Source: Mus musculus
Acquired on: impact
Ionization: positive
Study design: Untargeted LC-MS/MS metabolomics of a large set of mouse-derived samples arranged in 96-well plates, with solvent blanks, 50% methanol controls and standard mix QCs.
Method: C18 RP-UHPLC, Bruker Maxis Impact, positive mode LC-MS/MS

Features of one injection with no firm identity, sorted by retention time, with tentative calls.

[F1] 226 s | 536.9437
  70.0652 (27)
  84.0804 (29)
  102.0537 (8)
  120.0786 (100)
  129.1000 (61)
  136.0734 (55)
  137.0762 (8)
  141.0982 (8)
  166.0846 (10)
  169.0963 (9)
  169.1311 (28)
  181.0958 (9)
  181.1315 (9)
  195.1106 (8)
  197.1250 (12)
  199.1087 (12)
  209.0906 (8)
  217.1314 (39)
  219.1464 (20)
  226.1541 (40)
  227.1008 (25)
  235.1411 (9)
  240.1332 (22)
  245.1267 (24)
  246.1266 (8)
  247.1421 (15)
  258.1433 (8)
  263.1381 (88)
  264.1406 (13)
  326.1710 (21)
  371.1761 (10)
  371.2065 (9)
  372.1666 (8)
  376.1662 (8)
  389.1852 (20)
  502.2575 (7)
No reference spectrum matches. No formula scored well. Fragments with one fitting formula: 102.0537 C4H8NO2+, 84.0804 C5H10N+, 70.0652 C4H8N+. Often a marker: 84.0804 (lysine or pipecolate immonium), 70.0652 (proline immonium); isomers are possible.

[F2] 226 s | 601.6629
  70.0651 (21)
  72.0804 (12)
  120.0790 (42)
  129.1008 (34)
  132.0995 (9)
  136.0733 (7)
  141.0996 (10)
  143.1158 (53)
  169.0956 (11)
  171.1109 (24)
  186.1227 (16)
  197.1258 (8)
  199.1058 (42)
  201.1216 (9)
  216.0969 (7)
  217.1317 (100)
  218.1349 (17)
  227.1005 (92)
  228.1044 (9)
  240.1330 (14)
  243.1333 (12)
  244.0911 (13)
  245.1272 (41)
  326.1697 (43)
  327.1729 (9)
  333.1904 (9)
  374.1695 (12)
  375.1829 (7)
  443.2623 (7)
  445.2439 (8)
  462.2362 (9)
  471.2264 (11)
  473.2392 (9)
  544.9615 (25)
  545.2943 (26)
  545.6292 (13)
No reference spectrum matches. No formula scored well. Fragments with one fitting formula: 72.0804 C4H10N+, 70.0651 C4H8N+. Often a marker: 70.0651 (proline immonium); isomers are possible.

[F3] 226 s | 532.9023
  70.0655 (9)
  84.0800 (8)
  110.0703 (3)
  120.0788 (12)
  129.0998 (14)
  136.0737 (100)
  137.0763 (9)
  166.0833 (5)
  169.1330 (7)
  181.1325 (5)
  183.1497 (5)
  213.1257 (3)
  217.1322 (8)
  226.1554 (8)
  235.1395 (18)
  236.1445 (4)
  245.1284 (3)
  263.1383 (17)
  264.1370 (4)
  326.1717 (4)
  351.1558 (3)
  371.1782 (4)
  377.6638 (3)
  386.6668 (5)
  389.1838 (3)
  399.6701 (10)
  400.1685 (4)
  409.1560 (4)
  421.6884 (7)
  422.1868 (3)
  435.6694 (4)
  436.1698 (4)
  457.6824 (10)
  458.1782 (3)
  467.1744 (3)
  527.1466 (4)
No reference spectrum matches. No formula scored well. Fragments with one fitting formula: 84.0800 C5H10N+, 70.0655 C4H8N+.

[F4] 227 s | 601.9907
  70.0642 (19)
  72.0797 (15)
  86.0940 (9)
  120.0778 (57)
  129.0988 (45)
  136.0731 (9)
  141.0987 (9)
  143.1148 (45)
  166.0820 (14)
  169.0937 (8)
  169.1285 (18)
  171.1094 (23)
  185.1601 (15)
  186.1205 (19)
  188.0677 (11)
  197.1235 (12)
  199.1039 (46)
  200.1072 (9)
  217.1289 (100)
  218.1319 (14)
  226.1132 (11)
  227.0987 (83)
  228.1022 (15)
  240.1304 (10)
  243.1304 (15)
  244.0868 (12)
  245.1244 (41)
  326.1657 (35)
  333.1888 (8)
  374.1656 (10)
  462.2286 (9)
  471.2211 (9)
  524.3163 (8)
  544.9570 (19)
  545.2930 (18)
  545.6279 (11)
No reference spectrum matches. No formula scored well. Fragments with one fitting formula: 72.0797 C4H10N+, 70.0642 C4H8N+. Often a marker: 70.0642 (proline immonium); isomers are possible.

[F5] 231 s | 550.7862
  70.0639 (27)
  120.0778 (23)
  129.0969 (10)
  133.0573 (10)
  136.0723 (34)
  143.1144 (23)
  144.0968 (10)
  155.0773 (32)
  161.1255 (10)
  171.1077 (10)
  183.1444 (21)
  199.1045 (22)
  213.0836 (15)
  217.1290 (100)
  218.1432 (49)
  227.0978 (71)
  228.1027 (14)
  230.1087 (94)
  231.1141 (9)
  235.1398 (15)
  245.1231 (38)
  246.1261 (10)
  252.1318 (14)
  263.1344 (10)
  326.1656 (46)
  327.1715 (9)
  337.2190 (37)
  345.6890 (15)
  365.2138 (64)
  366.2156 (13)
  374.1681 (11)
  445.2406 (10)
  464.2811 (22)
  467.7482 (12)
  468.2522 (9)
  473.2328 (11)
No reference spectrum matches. No formula scored well. Fragments with one fitting formula: 70.0639 C4H8N+. Often a marker: 70.0639 (proline immonium); isomers are possible.

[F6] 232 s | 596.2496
  126.0185 (14) = C5H4NO3+
  159.1131 (3)
  185.1288 (2)
  199.1440 (6)
  208.0591 (11) = C10H10NO4+
  209.1283 (5)
  211.1437 (2)
  213.1597 (6)
  225.1592 (2)
  227.1385 (13)
  227.1739 (5)
  228.1416 (2)
  229.1543 (2)
  241.1904 (4)
  295.2017 (2)
  295.2364 (2)
  319.2376 (15)
  320.2408 (3)
  337.2480 (46)
  338.2515 (12)
  352.1531 (3)
  462.2622 (100)
  463.2653 (29)
  464.2633 (8)
  480.2726 (7)
  481.2752 (2)
Tentatively 3-Sulfocholyltaurine, CC(CCC(=O)NCCS(=O)(=O)O)C1CCC2C3C(O)CC4CC(OS(=O)(=O)O)CCC4(C)C3CC(O)C12C or a related isomer (C26H45NO10S2, [M+H]+). Class: Steroids and steroid derivatives. Confidence 0.53.
Possible structures for C26H45NO10S2 [M+H]+ (probability): 3-Sulfocholyltaurine, CC(CCC(=O)NCCS(=O)(=O)O)C1CCC2C3C(O)CC4CC(OS(=O)(=O)O)CCC4(C)C3CC(O)C12C 0.40; CC(CCC(=O)NCCS(=O)(=O)O)C1CCC2C3C(OS(=O)(=O)O)CC4CC(O)CCC4(C)C3CC(O)C12C 0.13; CC(CCC(=O)NCCS(=O)(=O)O)C1CCC2C3C(OS(=O)(=O)O)C(O)C4CC(O)CCC4(C)C3CCC12C 0.06; not listed 0.41

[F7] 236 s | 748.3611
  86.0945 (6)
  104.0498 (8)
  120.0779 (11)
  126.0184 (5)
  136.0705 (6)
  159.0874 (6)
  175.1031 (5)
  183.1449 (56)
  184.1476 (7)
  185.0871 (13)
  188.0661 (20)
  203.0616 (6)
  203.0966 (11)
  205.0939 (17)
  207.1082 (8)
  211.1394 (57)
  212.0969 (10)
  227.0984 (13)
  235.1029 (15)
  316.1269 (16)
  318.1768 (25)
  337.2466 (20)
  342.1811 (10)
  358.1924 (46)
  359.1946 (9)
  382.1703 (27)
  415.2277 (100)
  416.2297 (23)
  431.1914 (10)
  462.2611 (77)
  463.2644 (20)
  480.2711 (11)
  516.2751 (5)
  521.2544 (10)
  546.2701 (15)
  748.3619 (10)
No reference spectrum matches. No formula scored well. Fragments with one fitting formula: 126.0184 C5H4NO3+, 104.0498 C7H6N+.

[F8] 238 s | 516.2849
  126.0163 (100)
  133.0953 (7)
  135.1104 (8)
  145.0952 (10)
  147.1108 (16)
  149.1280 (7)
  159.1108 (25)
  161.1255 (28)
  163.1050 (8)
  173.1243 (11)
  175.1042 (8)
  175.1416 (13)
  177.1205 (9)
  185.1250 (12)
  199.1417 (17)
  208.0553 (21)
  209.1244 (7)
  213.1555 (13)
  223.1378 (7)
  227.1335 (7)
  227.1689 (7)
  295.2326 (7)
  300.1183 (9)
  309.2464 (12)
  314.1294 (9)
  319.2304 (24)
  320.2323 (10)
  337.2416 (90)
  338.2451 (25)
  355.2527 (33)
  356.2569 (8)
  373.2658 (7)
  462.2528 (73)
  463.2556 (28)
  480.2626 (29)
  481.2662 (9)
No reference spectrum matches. No formula scored well. Mass differences fit 2 H2O to 480.2626, 3 H2O to 462.2528.

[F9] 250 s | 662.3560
  70.0628 (6)
  86.0931 (8)
  101.0667 (5)
  120.0756 (15)
  129.0963 (6)
  148.0531 (5)
  169.1282 (5)
  171.1044 (4)
  173.1223 (6)
  195.1058 (4)
  197.1202 (7)
  199.1004 (7)
  209.0844 (5) = C8H17O4S+
  217.1259 (6) = C11H21O2S+
  245.1046 (100) = C14H15NO3+•
  246.1071 (12)
  296.1853 (8) = C16H26NO4+
  297.1776 (5)
  298.1656 (23)
  299.1945 (5)
  342.1703 (11)
  355.1514 (6)
  369.2398 (7)
  395.2521 (4)
  397.2327 (28)
  398.2369 (5)
  427.2585 (6)
  455.2574 (11)
  468.3074 (4)
  472.2792 (5)
  496.2979 (26) = C31H44O3S+•
  497.3036 (8)
  555.3133 (6) = C29H47O10+
  583.3092 (22)
  584.3107 (7)
  593.3499 (5)
Ion formula probably C32H56NO11S+. This scan alone may not settle the call. Confidence 0.73.
Possible structures for C32H55NO11S [M+H]+ (probability): CC(CCC(=O)NCCS(=O)(=O)O)C1CCC2C3C(O)CC4CC(OC5OC(CO)C(O)C(O)C5O)CCC4(C)C3CCC12C (in silico) 0.12; not listed 0.88

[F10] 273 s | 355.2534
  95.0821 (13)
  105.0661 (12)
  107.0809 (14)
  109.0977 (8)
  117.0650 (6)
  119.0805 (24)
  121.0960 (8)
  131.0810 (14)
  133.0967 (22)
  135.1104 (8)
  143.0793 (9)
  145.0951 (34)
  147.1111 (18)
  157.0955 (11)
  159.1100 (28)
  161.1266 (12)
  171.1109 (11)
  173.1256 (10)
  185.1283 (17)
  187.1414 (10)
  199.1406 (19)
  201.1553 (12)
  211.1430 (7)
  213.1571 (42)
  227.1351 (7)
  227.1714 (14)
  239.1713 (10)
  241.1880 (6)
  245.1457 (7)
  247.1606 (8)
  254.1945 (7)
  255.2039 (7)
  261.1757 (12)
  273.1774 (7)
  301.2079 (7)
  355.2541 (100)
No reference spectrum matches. No formula scored well. Fragments with one fitting formula: 121.0960 C4H13N2O2+, 119.0805 C4H11N2O2+, 117.0650 C4H9N2O2+, 107.0809 C3H11N2O2+.

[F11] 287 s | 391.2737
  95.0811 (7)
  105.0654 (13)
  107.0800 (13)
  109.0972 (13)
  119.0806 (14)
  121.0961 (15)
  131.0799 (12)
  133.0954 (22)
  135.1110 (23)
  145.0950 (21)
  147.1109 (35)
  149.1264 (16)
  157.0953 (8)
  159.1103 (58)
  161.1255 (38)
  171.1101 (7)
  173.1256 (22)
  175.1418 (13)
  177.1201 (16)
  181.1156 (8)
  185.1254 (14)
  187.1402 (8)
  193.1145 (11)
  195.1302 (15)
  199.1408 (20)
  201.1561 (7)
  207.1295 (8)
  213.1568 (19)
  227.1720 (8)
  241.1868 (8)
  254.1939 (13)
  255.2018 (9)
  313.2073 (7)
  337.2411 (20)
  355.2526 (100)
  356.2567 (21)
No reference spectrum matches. No formula scored well. Mass differences fit 2 H2O to 355.2526, 3 H2O to 337.2411. Fragments with one fitting formula: 121.0961 C4H13N2O2+, 119.0806 C4H11N2O2+.

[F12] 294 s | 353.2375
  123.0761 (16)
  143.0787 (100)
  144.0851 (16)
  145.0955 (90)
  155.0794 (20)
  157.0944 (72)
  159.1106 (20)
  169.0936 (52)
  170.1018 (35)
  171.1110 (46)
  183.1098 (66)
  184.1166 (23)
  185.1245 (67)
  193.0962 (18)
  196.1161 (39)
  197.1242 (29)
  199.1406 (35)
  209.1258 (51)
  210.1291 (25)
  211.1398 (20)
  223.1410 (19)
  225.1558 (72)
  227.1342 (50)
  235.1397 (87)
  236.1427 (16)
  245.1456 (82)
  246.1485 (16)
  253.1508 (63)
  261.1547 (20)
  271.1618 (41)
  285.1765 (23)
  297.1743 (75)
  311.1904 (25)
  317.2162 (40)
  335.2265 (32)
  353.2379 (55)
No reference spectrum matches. No formula scored well. Mass differences fit H2O to 335.2265, 2 H2O to 317.2162, C3H6 to 311.1904, C4H8 to 297.1743.

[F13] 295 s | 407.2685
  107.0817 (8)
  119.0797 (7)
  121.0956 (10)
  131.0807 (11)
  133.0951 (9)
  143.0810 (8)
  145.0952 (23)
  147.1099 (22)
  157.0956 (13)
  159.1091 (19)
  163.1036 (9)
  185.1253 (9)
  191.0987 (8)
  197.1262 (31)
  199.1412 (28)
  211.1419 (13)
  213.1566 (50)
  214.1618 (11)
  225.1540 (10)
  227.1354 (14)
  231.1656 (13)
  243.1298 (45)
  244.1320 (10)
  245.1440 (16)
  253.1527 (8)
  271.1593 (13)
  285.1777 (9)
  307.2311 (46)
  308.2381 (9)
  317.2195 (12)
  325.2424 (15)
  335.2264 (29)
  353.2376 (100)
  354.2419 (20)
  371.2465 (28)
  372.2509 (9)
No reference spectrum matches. No formula scored well. Mass differences fit 2 H2O to 371.2465, 3 H2O to 353.2376. Fragments with one fitting formula: 131.0807 C5H11N2O2+.

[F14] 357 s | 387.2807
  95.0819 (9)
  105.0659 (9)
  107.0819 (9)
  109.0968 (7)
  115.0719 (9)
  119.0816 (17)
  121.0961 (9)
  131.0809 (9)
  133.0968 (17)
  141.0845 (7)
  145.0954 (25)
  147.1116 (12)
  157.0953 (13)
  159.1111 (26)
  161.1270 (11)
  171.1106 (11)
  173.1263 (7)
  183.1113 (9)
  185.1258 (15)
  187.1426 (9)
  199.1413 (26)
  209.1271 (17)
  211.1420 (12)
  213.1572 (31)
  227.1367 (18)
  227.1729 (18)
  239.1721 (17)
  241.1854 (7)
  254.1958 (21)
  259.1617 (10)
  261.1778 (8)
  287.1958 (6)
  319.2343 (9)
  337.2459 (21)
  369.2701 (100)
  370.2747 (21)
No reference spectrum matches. No formula scored well. Mass differences fit H2O to 369.2701. Fragments with one fitting formula: 147.1116 C6H15N2O2+, 131.0809 C5H11N2O2+, 121.0961 C4H13N2O2+.

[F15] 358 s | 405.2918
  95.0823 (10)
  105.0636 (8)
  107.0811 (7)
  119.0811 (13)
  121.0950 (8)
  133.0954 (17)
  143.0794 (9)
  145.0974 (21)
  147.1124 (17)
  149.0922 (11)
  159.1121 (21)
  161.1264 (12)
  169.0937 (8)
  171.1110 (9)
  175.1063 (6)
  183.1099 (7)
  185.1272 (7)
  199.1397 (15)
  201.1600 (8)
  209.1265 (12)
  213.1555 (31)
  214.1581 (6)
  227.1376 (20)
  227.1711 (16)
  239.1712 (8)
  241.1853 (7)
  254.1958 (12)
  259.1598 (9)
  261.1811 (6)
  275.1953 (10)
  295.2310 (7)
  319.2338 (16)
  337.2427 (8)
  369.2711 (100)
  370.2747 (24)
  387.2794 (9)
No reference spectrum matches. No formula scored well. Mass differences fit 2 H2O to 369.2711.

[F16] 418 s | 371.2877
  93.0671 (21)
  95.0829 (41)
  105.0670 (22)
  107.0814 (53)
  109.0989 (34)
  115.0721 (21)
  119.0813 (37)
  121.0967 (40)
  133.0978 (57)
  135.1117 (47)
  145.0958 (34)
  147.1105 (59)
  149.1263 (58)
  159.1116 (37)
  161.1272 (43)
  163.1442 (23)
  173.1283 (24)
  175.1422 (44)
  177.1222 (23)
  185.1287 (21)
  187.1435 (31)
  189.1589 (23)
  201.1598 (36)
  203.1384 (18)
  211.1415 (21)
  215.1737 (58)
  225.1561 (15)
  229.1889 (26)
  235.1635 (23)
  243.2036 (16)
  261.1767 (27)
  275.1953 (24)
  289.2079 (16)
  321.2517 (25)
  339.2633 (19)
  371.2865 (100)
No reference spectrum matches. No formula scored well. Fragments with one fitting formula: 145.0958 C6H13N2O2+, 135.1117 C5H15N2O2+.
